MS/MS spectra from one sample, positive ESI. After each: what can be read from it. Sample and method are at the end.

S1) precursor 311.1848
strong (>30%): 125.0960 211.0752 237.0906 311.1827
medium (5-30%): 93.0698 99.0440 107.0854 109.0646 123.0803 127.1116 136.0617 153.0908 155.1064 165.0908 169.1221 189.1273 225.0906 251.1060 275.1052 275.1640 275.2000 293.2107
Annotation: Losses from the precursor: 2 H2O to 275.1640. Low-mass fragments fit 169.1221 C10H17O2+, 155.1064 C9H15O2+, 127.1116 C8H15O+, 109.0646 C7H9O+, 107.0854 C8H11+, 99.0440 C5H7O2+, 93.0698 C7H9+. Observed at 190 s.

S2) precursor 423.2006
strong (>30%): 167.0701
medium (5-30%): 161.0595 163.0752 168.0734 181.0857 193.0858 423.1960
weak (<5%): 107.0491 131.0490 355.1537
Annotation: Tentatively 5,5'-Dimethoxysecoisolariciresinol, COc1cc(CC(CO)C(CO)Cc2cc(OC)c(O)c(OC)c2)cc(OC)c1O (C22H30O8, [M+H]+). Class: Dibenzylbutane lignans. Observed at 202 s.
Chance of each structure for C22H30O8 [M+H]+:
0.56 5,5'-Dimethoxysecoisolariciresinol, COc1cc(CC(CO)C(CO)Cc2cc(OC)c(O)c(OC)c2)cc(OC)c1O
0.04 COc1cc(CC(O)C(O)CC(O)CCc2cc(OC)c(O)c(OC)c2)ccc1O
0.40 something else
Assigned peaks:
423.1960 C22H31O8+ (precursor)
355.1537 C21H23O5+
193.0858 C11H13O3+
181.0857 C10H13O3+
167.0701 C9H11O3+
163.0752 C10H11O2+
161.0595 C10H9O2+
131.0490 C9H7O+
107.0491 C7H7O+

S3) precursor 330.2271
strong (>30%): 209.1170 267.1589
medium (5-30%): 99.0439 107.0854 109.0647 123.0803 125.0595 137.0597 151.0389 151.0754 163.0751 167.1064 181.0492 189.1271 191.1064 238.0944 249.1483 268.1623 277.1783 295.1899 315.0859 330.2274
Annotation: Likely formula C17H28O5 ([M+NH4]+, ion C17H32NO5+). Observed at 203 s.
Chance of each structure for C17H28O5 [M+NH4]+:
0.23 Arteether, CCOC1OC2OC3(C)CCC4C(C)CCC(C1C)C24OO3
0.77 something else
Assigned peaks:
330.2274 C17H32NO5+ (precursor)
295.1899 C17H27O4+
267.1589 C15H23O4+
249.1483 C15H21O3+
181.0492 C9H9O4+
167.1064 C10H15O2+
163.0751 C10H11O2+
151.0754 C9H11O2+
151.0389 C8H7O3+
137.0597 C8H9O2+
125.0595 C7H9O2+
109.0647 C7H9O+
107.0854 C8H11+
99.0439 C5H7O2+

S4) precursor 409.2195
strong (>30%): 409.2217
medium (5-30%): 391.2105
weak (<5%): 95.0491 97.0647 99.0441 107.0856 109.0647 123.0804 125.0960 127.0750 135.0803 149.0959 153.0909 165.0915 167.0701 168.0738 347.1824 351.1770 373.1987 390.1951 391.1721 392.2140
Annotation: Likely formula C20H34O7 ([M+Na]+, ion C20H34NaO7+). Observed at 203 s.

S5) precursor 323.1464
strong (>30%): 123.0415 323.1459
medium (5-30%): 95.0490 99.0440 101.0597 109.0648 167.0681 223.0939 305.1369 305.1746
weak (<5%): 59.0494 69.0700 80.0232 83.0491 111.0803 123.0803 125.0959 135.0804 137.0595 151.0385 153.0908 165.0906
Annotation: Likely formula C15H24O6 ([M+Na]+, ion C15H24NaO6+). Observed at 204 s.
Assigned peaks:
323.1459 C15H24NaO6+ (precursor)
223.0939 C10H16NaO4+
167.0681 C7H12NaO3+
165.0906 C10H13O2+
153.0908 C9H13O2+
151.0385 C8H7O3+
137.0595 C8H9O2+
135.0804 C9H11O+
123.0415 C5H8NaO2+
111.0803 C7H11O+
109.0648 C7H9O+
101.0597 C5H9O2+
99.0440 C5H7O2+
95.0490 C6H7O+
83.0491 C5H7O+
69.0700 C5H9+
59.0494 C3H7O+

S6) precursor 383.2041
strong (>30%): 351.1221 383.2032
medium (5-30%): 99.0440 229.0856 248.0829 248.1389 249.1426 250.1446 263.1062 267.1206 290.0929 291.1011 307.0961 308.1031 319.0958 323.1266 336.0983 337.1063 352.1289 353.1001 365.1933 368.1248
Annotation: Best ion formula, uncertain: C18H32NaO7+. This scan alone may not settle the call. Observed at 206 s.

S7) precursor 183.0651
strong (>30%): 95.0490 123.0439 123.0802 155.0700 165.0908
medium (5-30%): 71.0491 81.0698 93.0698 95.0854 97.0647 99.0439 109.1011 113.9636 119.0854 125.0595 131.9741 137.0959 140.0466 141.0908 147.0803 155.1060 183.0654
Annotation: Tentatively Syringaldehyde, COc1cc(C=O)cc(OC)c1O or a related isomer (C9H10O4, [M+H]+). Class: Phenols. Observed at 207 s.
Chance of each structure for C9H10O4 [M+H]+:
0.19 Syringaldehyde, COc1cc(C=O)cc(OC)c1O
0.81 something else
Assigned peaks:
183.0654 C9H11O4+ (precursor)
155.0700 C8H11O3+
140.0466 C7H8O3+•
125.0595 C7H9O2+
123.0439 C7H7O2+
99.0439 C5H7O2+
97.0647 C6H9O+
95.0854 C7H11+
95.0490 C6H7O+
93.0698 C7H9+
81.0698 C6H9+
71.0491 C4H7O+

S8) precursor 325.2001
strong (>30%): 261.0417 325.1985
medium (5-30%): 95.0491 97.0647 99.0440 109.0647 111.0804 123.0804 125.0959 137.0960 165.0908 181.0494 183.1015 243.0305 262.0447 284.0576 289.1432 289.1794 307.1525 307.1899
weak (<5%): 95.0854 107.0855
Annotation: Composition C18H29O5+; not identified further. This scan alone may not settle the call. Some main peaks are unassigned, so the spectrum may be mixed. Observed at 209 s.

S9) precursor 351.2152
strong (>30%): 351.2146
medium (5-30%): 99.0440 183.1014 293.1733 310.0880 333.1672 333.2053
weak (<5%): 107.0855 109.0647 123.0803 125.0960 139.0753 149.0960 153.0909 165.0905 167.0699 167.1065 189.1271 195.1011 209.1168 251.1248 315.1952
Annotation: Best ion formula, uncertain: C20H31O5+. This scan alone may not settle the call. Observed at 210 s.
Assigned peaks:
351.2146 C20H31O5+ (precursor)
333.2053 C20H29O4+
315.1952 C20H27O3+
209.1168 C12H17O3+
195.1011 C11H15O3+
189.1271 C13H17O+
183.1014 C10H15O3+
167.1065 C10H15O2+
167.0699 C9H11O3+
165.0905 C10H13O2+
153.0909 C9H13O2+
149.0960 C10H13O+
139.0753 C8H11O2+
109.0647 C7H9O+
107.0855 C8H11+
99.0440 C5H7O2+

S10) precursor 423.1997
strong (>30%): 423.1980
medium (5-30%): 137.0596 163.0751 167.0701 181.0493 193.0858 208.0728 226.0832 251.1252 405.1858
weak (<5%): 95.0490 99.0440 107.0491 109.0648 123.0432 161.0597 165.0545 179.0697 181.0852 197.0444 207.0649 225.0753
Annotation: Low-mass fragments fit 137.0596 C8H9O2+, 109.0648 C7H9O+, 107.0491 C7H7O+, 99.0440 C5H7O2+, 95.0490 C6H7O+. Observed at 213 s.

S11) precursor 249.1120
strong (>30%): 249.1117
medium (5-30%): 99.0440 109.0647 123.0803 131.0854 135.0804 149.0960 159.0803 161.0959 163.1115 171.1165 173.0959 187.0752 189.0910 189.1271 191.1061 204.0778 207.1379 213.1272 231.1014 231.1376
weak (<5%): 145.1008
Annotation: Composition C14H17O4+; not identified further. Observed at 213 s.
Assigned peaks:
249.1117 C14H17O4+ (precursor)
231.1014 C14H15O3+
204.0778 C12H12O3+•
191.1061 C12H15O2+
189.0910 C12H13O2+
187.0752 C12H11O2+
173.0959 C12H13O+
171.1165 C13H15+
163.1115 C11H15O+
161.0959 C11H13O+
159.0803 C11H11O+
149.0960 C10H13O+
145.1008 C11H13+
135.0804 C9H11O+
131.0854 C10H11+
109.0647 C7H9O+
99.0440 C5H7O2+

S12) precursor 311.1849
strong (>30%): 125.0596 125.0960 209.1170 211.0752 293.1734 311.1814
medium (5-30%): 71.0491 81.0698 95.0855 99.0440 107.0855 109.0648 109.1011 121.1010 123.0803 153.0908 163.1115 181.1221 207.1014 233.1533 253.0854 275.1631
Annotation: Probably not a sample metabolite as such: calcium adduct ion, CaC11H31N2O5+. Observed at 215 s.

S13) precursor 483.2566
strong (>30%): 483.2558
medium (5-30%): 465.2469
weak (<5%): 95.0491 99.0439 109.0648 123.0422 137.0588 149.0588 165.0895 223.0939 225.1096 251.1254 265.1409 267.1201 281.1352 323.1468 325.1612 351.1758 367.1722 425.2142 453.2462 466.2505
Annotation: Likely formula C23H40O9 ([M+Na]+, ion C23H40NaO9+). Observed at 215 s.
Assigned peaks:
483.2558 C23H40NaO9+ (precursor)
465.2469 C23H38NaO8+
453.2462 C22H38NaO8+
425.2142 C20H34NaO8+
367.1722 C17H28NaO7+
325.1612 C15H26NaO6+
323.1468 C15H24NaO6+
281.1352 C13H22NaO5+
267.1201 C12H20NaO5+
265.1409 C13H22NaO4+
251.1254 C12H20NaO4+
225.1096 C10H18NaO4+
223.0939 C10H16NaO4+
149.0588 C9H9O2+
137.0588 C8H9O2+
123.0422 C5H8NaO2+
109.0648 C7H9O+
99.0439 C5H7O2+
95.0491 C6H7O+

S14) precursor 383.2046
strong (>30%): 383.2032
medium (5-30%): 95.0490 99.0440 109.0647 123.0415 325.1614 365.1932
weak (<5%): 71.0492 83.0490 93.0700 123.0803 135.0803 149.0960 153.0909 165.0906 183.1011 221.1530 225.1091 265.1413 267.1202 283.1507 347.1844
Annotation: Losses from the precursor: H2O to 365.1932, 2 H2O to 347.1844, C6H10O5 to 221.1530. Low-mass fragments fit 149.0960 C10H13O+, 135.0803 C9H11O+, 109.0647 C7H9O+, 99.0440 C5H7O2+, 95.0490 C6H7O+, 93.0700 C7H9+, 83.0490 C5H7O+, 71.0492 C4H7O+. Formula candidates: C18H32NaO7+ 0.36. Observed at 217 s.

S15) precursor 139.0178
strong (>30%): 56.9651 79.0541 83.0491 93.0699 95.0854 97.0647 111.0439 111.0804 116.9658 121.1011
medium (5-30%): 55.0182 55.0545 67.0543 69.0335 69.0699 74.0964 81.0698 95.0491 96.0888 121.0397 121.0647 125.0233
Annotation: Low-mass fragments fit 55.0545 C4H7+. Observed at 225 s.

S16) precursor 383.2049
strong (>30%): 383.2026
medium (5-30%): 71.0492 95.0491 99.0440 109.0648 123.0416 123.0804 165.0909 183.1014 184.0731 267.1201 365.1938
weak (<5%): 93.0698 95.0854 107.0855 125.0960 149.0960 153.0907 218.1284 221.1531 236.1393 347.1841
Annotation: Best ion formula, uncertain: C18H32NaO7+. This ion alone may not settle the call. Observed at 228 s.
Assigned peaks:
383.2026 C18H32NaO7+ (precursor)
365.1938 C18H30NaO6+
267.1201 C12H20NaO5+
221.1531 C14H21O2+
184.0731 C9H12O4+•
183.1014 C10H15O3+
165.0909 C10H13O2+
153.0907 C9H13O2+
149.0960 C10H13O+
123.0416 C5H8NaO2+
109.0648 C7H9O+
107.0855 C8H11+
99.0440 C5H7O2+
95.0854 C7H11+
95.0491 C6H7O+
93.0698 C7H9+
71.0492 C4H7O+

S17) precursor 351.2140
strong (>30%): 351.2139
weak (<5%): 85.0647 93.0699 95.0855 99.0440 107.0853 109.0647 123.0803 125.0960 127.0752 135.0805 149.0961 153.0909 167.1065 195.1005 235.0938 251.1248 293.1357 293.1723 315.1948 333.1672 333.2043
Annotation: Best ion formula, uncertain: C18H32NaO5+. Observed at 232 s.
Assigned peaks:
351.2139 C18H32NaO5+ (precursor)
333.2043 C18H30NaO4+
293.1723 C15H26NaO4+
293.1357 C14H22NaO5+
251.1248 C12H20NaO4+
235.0938 C11H16NaO4+
195.1005 C11H15O3+
167.1065 C10H15O2+
153.0909 C9H13O2+
149.0961 C10H13O+
135.0805 C9H11O+
127.0752 C7H11O2+
109.0647 C7H9O+
107.0853 C8H11+
99.0440 C5H7O2+
95.0855 C7H11+
93.0699 C7H9+
85.0647 C5H9O+

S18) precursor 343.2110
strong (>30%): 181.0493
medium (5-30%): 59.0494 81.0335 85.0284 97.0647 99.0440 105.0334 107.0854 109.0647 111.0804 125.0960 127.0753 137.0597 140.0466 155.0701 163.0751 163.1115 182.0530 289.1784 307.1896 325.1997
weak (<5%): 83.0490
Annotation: Likely formula C18H30O6 ([M+H]+, ion C18H31O6+). Observed at 232 s.
Assigned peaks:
325.1997 C18H29O5+
307.1896 C18H27O4+
181.0493 C9H9O4+
163.1115 C11H15O+
163.0751 C10H11O2+
155.0701 C8H11O3+
137.0597 C8H9O2+
127.0753 C7H11O2+
111.0804 C7H11O+
109.0647 C7H9O+
107.0854 C8H11+
105.0334 C7H5O+
99.0440 C5H7O2+
97.0647 C6H9O+
85.0284 C4H5O2+
83.0490 C5H7O+
81.0335 C5H5O+
59.0494 C3H7O+

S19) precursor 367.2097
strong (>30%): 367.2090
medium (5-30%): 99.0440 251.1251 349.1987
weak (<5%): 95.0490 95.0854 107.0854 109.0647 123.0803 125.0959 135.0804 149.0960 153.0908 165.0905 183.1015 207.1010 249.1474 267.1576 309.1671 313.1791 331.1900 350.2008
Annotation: Tentatively the lipid FA 18:2;O4 (C18H32O6, [M+Na]+). Observed at 234 s.
Assigned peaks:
367.2090 C18H32NaO6+ (precursor)
349.1987 C18H30NaO5+
309.1671 C15H26NaO5+
251.1251 C12H20NaO4+
249.1474 C15H21O3+
183.1015 C10H15O3+
165.0905 C10H13O2+
153.0908 C9H13O2+
149.0960 C10H13O+
135.0804 C9H11O+
109.0647 C7H9O+
107.0854 C8H11+
99.0440 C5H7O2+
95.0854 C7H11+
95.0490 C6H7O+

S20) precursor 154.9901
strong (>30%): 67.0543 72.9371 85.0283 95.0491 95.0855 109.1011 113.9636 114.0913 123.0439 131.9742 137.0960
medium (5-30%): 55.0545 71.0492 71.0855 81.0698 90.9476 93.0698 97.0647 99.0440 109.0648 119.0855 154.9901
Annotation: Probably not a sample metabolite as such: iron adduct ion, FeC4H7N2O+. This scan alone may not settle the call. Observed at 235 s.

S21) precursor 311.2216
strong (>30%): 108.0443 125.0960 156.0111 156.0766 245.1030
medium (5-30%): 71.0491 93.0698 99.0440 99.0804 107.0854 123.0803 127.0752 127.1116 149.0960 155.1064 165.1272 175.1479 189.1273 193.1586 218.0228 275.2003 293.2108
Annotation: Composition C18H31O4+; not identified further. This scan alone may not settle the call. Observed at 235 s.
Assigned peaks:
293.2108 C18H29O3+
275.2003 C18H27O2+
193.1586 C13H21O+
175.1479 C13H19+
165.1272 C11H17O+
155.1064 C9H15O2+
149.0960 C10H13O+
127.1116 C8H15O+
127.0752 C7H11O2+
107.0854 C8H11+
99.0804 C6H11O+
99.0440 C5H7O2+
93.0698 C7H9+
71.0491 C4H7O+

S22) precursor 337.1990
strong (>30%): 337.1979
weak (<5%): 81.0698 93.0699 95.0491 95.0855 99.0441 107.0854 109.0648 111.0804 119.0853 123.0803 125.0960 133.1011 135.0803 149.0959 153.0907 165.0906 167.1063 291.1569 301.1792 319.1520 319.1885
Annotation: Losses from the precursor: H2O to 319.1885, C2H6O to 291.1569. Low-mass fragments fit 149.0959 C10H13O+, 135.0803 C9H11O+, 133.1011 C10H13+, 119.0853 C9H11+, 111.0804 C7H11O+, 109.0648 C7H9O+, 107.0854 C8H11+, 99.0441 C5H7O2+, 95.0855 C7H11+, 95.0491 C6H7O+, 93.0699 C7H9+, 81.0698 C6H9+. Observed at 239 s.

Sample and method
Acquired on: Q Exactive
Method: C18 positive ESI Q Exactive Plus
Run type: blank
Project: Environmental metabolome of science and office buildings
Keywords: built environment
Accession: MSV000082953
